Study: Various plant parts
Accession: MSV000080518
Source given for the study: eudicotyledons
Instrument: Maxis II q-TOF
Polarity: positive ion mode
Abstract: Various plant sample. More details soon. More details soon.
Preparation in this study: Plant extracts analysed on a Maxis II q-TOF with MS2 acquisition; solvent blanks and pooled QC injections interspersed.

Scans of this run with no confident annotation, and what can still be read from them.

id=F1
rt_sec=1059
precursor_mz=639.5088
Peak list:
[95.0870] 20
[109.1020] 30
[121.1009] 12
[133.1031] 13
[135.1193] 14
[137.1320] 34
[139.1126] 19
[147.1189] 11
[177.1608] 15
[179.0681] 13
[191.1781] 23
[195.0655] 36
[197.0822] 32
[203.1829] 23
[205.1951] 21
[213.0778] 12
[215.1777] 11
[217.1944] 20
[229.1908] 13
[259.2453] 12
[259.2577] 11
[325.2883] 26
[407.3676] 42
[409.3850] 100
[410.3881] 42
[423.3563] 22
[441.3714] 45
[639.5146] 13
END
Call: Low-mass fragments fit 139.1126 C9H15O+, 137.1320 C10H17+, 109.1020 C8H13+. No formula scored well. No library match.

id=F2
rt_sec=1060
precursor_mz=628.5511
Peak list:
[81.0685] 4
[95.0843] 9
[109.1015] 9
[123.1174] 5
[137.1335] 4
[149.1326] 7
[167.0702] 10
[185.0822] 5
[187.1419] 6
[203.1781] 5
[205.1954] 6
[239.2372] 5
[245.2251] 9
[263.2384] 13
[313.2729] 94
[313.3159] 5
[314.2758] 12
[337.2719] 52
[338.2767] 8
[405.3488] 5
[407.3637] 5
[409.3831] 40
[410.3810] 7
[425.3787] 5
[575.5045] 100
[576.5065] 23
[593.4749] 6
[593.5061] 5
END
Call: Best ion formula, uncertain: C37H74NO6+.
Annotated peaks: 109.1015 C8H13+; 167.0702 C9H11O3+; 205.1954 C15H25+; 239.2372 C16H31O+; 245.2251 C18H29+; 263.2384 C18H31O+; 313.2729 C19H37O3+; 337.2719 C21H37O3+; 575.5045 C37H67O4+ loss of 2 H2O + NH3

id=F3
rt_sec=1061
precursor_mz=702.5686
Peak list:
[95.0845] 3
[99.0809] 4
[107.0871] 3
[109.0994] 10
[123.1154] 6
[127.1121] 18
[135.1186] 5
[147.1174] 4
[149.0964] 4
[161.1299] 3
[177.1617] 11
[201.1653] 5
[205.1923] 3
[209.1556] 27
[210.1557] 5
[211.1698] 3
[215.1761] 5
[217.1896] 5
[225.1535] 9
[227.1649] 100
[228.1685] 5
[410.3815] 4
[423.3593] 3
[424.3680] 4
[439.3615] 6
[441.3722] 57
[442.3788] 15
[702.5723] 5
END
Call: Best ion formula, uncertain: C43H76NO6+. This scan alone may not settle the call.
Annotated peaks: 127.1121 C8H15O+; 147.1174 C11H15+; 149.0964 C10H13O+; 227.1649 C13H23O3+; 441.3722 C30H49O2+; 442.3788 C30H50O2+•; 702.5723 C43H76NO6+ precursor

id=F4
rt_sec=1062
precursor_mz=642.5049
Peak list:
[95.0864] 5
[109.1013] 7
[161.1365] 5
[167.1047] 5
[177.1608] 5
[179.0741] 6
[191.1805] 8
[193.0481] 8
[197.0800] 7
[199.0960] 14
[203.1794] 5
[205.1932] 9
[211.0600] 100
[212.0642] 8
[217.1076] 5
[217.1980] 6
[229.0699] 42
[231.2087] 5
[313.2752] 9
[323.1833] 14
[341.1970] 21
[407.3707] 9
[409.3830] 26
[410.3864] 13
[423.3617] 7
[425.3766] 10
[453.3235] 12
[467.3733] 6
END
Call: Low-mass fragments fit 109.1013 C8H13+, 95.0864 C7H11+. No formula scored well. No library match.

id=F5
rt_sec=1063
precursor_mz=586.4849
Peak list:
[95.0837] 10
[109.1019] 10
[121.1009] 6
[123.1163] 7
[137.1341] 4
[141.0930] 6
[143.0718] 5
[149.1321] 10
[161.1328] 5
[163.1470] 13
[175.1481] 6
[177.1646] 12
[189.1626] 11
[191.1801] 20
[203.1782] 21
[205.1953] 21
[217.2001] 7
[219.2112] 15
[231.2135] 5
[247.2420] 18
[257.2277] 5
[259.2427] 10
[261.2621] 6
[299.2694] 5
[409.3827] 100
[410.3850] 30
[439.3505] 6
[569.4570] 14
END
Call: Tentatively C=C(C)C1CCC2(C)CCC3(C)C(CCC4C5(C)CCC(OC(=O)CC(C)(C)CC(=O)O)C(C)(C)C5CCC43C)C12 or a related isomer (C37H60O4, [M+NH4]+).
Candidates for C37H60O4 [M+NH4]+, with the chance of each: C=C(C)C1CCC2(C)CCC3(C)C(CCC4C5(C)CCC(OC(=O)CC(C)(C)CC(=O)O)C(C)(C)C5CCC43C)C12 0.27; none of these 0.73
Annotated peaks: 109.1019 C8H13+; 177.1646 C13H21+; 205.1953 C15H25+; 219.2112 C16H27+; 247.2420 C18H31+; 257.2277 C19H29+; 259.2427 C19H31+; 409.3827 C30H49+ loss of C7H15NO4; 569.4570 C37H61O4+ loss of NH3

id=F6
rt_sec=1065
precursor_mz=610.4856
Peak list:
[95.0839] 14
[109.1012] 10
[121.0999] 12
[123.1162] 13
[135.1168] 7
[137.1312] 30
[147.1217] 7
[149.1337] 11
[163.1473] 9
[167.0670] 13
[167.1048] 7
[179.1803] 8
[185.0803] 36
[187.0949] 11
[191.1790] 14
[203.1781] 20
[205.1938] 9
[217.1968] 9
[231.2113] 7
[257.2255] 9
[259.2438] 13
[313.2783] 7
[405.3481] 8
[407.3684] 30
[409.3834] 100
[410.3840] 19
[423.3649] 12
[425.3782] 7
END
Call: C39H64NO4+; most likely C39H60O4 as [M+NH4]+. No structure assigned.
Annotated peaks: 109.1012 C8H13+; 179.1803 C13H23+; 185.0803 C9H13O4+; 231.2113 C17H27+; 257.2255 C19H29+; 407.3684 C30H47+; 409.3834 C30H49+; 425.3782 C30H49O+ loss of C9H15NO3

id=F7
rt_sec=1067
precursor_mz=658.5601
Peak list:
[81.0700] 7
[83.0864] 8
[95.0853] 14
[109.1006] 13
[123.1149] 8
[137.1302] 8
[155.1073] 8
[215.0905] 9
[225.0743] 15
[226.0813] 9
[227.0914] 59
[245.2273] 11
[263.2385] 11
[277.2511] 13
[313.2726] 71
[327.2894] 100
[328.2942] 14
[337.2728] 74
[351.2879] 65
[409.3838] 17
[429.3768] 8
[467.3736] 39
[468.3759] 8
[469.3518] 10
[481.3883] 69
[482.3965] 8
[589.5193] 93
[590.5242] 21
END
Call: Best ion formula, uncertain: C38H76NO7+.
Annotated peaks: 81.0700 C6H9+; 83.0864 C6H11+; 95.0853 C7H11+; 109.1006 C8H13+; 155.1073 C9H15O2+; 215.0905 C10H15O5+; 227.0914 C11H15O5+; 245.2273 C18H29+; 263.2385 C18H31O+; 277.2511 C19H33O+; 313.2726 C19H37O3+; 327.2894 C20H39O3+; 337.2728 C21H37O3+; 351.2879 C22H39O3+

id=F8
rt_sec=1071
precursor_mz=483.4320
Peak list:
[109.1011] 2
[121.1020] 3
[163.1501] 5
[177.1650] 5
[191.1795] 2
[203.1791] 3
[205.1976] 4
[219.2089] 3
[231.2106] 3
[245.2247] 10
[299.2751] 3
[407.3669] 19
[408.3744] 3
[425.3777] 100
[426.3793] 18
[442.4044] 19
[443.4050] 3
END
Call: Best ion formula, uncertain: C32H55N2O+.
Annotated peaks: 407.3669 C30H47+ loss of C2H8N2O; 425.3777 C30H49O+ loss of C2H6N2; 442.4044 C30H52NO+ loss of C2H3N

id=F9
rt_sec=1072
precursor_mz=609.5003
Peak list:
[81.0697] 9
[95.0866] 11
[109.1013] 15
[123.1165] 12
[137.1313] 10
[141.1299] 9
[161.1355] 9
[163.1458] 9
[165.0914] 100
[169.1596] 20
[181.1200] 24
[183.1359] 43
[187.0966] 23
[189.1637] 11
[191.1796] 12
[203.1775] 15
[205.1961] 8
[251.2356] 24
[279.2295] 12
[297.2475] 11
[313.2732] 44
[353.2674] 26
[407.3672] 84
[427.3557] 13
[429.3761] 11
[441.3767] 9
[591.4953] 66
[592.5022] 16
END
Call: Low-mass fragments fit 169.1596 C11H21O+, 109.1013 C8H13+, 81.0697 C6H9+. No formula scored well. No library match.

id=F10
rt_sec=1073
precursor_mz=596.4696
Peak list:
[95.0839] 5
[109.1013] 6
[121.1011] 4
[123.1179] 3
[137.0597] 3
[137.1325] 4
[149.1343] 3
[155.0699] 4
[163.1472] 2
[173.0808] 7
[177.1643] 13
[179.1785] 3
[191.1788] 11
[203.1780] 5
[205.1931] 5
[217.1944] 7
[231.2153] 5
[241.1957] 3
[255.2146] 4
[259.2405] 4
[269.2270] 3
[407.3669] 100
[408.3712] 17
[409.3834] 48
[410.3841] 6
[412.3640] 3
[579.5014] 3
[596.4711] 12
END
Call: Best ion formula, uncertain: C38H62NO4+.
Annotated peaks: 109.1013 C8H13+; 173.0808 C8H13O4+; 177.1643 C13H21+; 217.1944 C16H25+; 407.3669 C30H47+ loss of C8H15NO4; 409.3834 C30H49+ loss of C8H13NO4; 596.4711 C38H62NO4+ precursor

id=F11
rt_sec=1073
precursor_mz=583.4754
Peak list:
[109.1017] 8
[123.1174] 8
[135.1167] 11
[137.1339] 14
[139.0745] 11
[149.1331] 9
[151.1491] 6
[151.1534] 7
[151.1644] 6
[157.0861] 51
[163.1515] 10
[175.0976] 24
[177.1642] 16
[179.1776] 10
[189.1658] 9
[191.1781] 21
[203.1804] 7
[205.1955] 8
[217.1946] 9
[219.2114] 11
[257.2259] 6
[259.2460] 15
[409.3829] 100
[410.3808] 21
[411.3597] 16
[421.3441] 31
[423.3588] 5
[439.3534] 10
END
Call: Best ion formula, uncertain: C38H63O4+.
Annotated peaks: 109.1017 C8H13+; 139.0745 C8H11O2+; 151.1491 C11H19+; 157.0861 C8H13O3+; 177.1642 C13H21+; 205.1955 C15H25+; 217.1946 C16H25+; 219.2114 C16H27+; 257.2259 C19H29+; 409.3829 C30H49+ loss of C8H14O4; 411.3597 C29H47O+ loss of C9H16O3; 421.3441 C30H45O+ loss of C8H18O3

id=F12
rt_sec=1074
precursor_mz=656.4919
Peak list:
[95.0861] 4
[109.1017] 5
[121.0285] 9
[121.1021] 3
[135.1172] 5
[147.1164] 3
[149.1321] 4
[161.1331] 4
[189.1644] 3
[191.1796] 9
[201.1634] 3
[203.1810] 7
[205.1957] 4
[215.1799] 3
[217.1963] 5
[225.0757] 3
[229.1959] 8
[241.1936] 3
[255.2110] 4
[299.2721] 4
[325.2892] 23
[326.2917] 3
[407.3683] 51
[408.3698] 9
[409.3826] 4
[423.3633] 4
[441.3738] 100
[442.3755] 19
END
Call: Best ion formula, uncertain: C40H66NO6+.
Annotated peaks: 109.1017 C8H13+; 121.0285 C7H5O2+; 205.1957 C15H25+; 217.1963 C16H25+; 229.1959 C17H25+; 325.2892 C24H37+; 407.3683 C30H47+; 409.3826 C30H49+; 423.3633 C30H47O+; 441.3738 C30H49O2+

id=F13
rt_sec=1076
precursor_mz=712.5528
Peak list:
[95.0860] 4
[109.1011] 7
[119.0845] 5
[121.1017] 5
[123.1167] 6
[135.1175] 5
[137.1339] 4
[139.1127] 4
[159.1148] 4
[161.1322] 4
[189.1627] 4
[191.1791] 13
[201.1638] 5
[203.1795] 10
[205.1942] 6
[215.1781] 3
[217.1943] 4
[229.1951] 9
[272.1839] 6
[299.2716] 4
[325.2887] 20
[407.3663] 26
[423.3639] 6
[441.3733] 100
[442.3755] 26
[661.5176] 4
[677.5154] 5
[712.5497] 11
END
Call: Tentatively C=C(C)C1CCC2(CCC(=O)OC3CCCC3)CCC3(C)C(CCC4C5(C)CCC(OC(=O)CC(C)(C)CC(=O)O)C(C)(C)C5CCC43C)C12 or a related isomer (C44H70O6, [M+NH4]+).
Annotated peaks: 109.1011 C8H13+; 201.1638 C15H21+; 205.1942 C15H25+; 217.1943 C16H25+; 229.1951 C17H25+; 272.1839 C14H26NO4+; 299.2716 C22H35+; 325.2887 C24H37+; 407.3663 C30H47+; 423.3639 C30H47O+; 441.3733 C30H49O2+; 677.5154 C44H69O5+ loss of H2O + NH3; 712.5497 C44H74NO6+ precursor

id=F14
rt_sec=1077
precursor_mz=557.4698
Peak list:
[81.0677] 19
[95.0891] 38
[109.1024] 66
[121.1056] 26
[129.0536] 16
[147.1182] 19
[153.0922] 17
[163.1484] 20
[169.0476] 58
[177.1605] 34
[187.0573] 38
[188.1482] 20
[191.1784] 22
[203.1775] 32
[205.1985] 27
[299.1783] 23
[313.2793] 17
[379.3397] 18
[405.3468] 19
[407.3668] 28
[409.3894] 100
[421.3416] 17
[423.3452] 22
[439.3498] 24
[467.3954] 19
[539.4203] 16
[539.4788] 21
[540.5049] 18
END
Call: No formula scored well. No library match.

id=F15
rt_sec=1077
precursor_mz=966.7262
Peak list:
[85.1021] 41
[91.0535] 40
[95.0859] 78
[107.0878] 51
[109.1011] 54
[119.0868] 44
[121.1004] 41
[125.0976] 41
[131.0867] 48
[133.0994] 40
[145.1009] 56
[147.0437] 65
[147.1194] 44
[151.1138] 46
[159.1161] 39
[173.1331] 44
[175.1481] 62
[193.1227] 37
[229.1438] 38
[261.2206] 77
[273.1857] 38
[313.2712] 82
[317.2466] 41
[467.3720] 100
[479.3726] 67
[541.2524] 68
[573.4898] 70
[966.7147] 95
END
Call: Best ion formula, uncertain: C55H100NO12+.
Annotated peaks: 85.1021 C6H13+; 91.0535 C7H7+; 95.0859 C7H11+; 109.1011 C8H13+; 145.1009 C11H13+; 147.0437 C9H7O2+; 159.1161 C12H15+; 173.1331 C13H17+; 193.1227 C12H17O2+; 229.1438 C12H21O4+; 261.2206 C18H29O+; 273.1857 C18H25O2+; 317.2466 C21H33O2+; 467.3720 C28H51O5+; 479.3726 C29H51O5+; 541.2524 C26H39NO11+•; 573.4898 C37H65O4+; 966.7147 C55H100NO12+ precursor
